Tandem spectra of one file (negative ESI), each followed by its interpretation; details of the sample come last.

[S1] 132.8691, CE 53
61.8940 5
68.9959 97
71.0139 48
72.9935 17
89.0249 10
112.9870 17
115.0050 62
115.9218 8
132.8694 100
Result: No annotation. The spectrum may be mixed. tR 1.4 min.

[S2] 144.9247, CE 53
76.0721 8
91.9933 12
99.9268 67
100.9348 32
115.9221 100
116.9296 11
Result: Likely inorganic or metal-containing ion. tR 1.0 min.

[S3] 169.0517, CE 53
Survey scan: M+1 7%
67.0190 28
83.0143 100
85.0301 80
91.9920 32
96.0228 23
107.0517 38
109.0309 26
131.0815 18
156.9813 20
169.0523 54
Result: Precursor loses C2H4O2 to 109.0309. tR 1.0 min.

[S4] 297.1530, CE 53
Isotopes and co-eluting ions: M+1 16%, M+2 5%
79.9578 46
119.0517 62
183.0132 100 C8H7O3S- loss of C8H18
184.0208 4
197.0286 6 C9H9O3S- loss of C7H16
297.1534 49 precursor
Result: [M-H]- of C16H26O3S; a weak lead is 4-decan-3-ylbenzenesulfonic acid, CCCCCCCC(CC)c1ccc(S(=O)(=O)O)cc1 or something close to it. Likely class: Benzene and substituted derivatives. tR 1.0 min.
Ranked candidates for C16H26O3S [M-H]-: 4-decan-3-ylbenzenesulfonic acid, CCCCCCCC(CC)c1ccc(S(=O)(=O)O)cc1, p=0.26 | 4-decan-5-ylbenzenesulfonic acid, CCCCCC(CCCC)c1ccc(S(=O)(=O)O)cc1, p=0.13 | C10-LAS, CCCCCCC(CCC)c1ccc(S(=O)(=O)O)cc1, p=0.10 | 4-decan-2-ylbenzenesulfonic acid, CCCCCCCCC(C)c1ccc(S(=O)(=O)O)cc1, p=0.09 | other, p=0.42

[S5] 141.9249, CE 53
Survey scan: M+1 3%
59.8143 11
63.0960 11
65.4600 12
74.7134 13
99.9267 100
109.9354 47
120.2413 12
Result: Likely inorganic or metal-containing ion. tR 1.2 min.

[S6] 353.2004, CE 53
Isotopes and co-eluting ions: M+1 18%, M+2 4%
79.9577 55
95.9532 23
96.9611 100 HO4S-
353.2010 26 precursor
Result: [M-H]- of C16H34O6S; a weak lead is 2-(2-dodecoxyethoxy)ethyl hydrogen sulfate, CCCCCCCCCCCCOCCOCCOS(=O)(=O)O or something close to it. Likely class: Organic sulfuric acids and derivatives. tR 0.9 min.
Ranked candidates for C16H34O6S [M-H]-: 2-(2-dodecoxyethoxy)ethyl hydrogen sulfate, CCCCCCCCCCCCOCCOCCOS(=O)(=O)O, p=0.37 | other, p=0.63

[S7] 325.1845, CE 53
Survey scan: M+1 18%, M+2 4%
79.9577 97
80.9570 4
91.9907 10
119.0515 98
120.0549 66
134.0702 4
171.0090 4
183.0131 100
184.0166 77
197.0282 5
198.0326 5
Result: Ion formula probably C18H29O3S-. This scan alone may not settle the call. tR 0.9 min.

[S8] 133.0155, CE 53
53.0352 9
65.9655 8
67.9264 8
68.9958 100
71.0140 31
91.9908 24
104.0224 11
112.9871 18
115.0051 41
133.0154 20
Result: Ion formula probably C5HN4O-. This scan alone may not settle the call. Some main peaks are unassigned, so the spectrum may be mixed. The spectrum may be mixed. tR 0.9 min.

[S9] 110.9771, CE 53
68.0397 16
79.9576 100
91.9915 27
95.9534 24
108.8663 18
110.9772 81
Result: Likely inorganic or metal-containing ion. tR 1.2 min.

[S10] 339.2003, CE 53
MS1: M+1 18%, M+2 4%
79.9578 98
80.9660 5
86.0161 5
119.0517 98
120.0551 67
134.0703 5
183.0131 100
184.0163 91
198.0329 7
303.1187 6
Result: Reads as calcium adduct ion (CaC13H35N2O3S-). tR 0.9 min.

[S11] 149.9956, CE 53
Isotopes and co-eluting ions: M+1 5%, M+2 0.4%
81.9857 6
91.9920 7
98.0311 7
99.9756 6
106.0059 60
122.0015 12 C2H5NO3P- loss of CO
132.0885 6
149.9958 100 precursor
Result: Ion formula probably C3H5NO4P-. tR 1.1 min.

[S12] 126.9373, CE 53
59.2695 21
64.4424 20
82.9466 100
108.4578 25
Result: Likely inorganic or metal-containing ion. This scan alone may not settle the call. tR 1.3 min.

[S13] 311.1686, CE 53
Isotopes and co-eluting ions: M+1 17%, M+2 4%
79.9577 58
119.0517 91
170.0056 4
183.0131 100 C8H7O3S- loss of C9H20
311.1691 51 precursor
Result: [M-H]- of C17H28O3S; probably C11-LAS, CCCCCCC(CCCC)c1ccc(S(=O)(=O)O)cc1 or a near isomer. Likely class: Benzene and substituted derivatives. tR 0.9 min.
Ranked candidates for C17H28O3S [M-H]-: 4-undecan-3-ylbenzenesulfonic acid, CCCCCCCCC(CC)c1ccc(S(=O)(=O)O)cc1, p=0.10 | C11-LAS, CCCCCCC(CCCC)c1ccc(S(=O)(=O)O)cc1, p=0.07 | 4-undecan-6-ylbenzenesulfonic acid, CCCCCC(CCCCC)c1ccc(S(=O)(=O)O)cc1, p=0.05 | 4-undecan-2-ylbenzenesulfonic acid, CCCCCCCCCC(C)c1ccc(S(=O)(=O)O)cc1, p=0.04 | other, p=0.74

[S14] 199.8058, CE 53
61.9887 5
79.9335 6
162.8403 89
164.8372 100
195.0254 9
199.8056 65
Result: Likely inorganic or metal-containing ion. tR 1.0 min.

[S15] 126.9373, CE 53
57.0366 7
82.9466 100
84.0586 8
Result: Likely inorganic or metal-containing ion. This scan alone may not settle the call. tR 1.0 min.

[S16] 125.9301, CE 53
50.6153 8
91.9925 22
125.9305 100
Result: Likely inorganic or metal-containing ion. This scan alone may not settle the call. tR 1.3 min.

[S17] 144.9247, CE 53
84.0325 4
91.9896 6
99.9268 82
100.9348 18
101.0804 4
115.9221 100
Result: Likely inorganic or metal-containing ion. tR 1.4 min.

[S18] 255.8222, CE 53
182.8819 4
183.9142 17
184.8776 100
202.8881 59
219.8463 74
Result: Likely inorganic or metal-containing ion. tR 1.0 min.

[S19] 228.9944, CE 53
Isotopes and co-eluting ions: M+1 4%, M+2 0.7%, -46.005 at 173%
68.9959 100 CF3- loss of C3H3F3O4
69.9993 35
91.9932 4
112.9871 14
113.9907 18
182.9897 5 C3HF6O2- loss of CH2O2
183.9934 6
Result: Composition C4H3F6O4-; not identified further. Likely class: Organooxygen compounds. This scan alone may not settle the call. tR 1.3 min.

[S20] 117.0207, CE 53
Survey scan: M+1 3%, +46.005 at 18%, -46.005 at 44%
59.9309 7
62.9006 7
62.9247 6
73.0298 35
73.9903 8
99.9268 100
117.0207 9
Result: Precursor loses CO2 to 73.0298. tR 1.1 min.

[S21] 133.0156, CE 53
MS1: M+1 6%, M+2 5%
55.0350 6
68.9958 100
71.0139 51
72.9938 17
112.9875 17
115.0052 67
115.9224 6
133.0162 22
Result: Precursor loses H2O to 115.0052, C2H4O2 to 72.9938. tR 1.4 min.

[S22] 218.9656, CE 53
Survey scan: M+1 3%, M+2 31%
55.9943 5
66.0740 5
68.9958 100 CF3- loss of C2H2ClF3O2
83.9574 6
112.9871 25
154.1373 6
157.8861 5
206.1607 6
Result: Likely 1,1,1,3,3,3-hexafluoropropane-2,2-diol, OC(O)(C(F)(F)F)C(F)(F)F (C3H2F6O2, [M+Cl]-). This scan alone may not settle the call. tR 1.3 min.
Ranked candidates for C3H2F6O2 [M+Cl]-: 1,1,1,3,3,3-hexafluoropropane-2,2-diol, OC(O)(C(F)(F)F)C(F)(F)F, p=0.76 | other, p=0.24

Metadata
Instrument: Thermo Q Exactive Orbitrap
Run type: blank
Study: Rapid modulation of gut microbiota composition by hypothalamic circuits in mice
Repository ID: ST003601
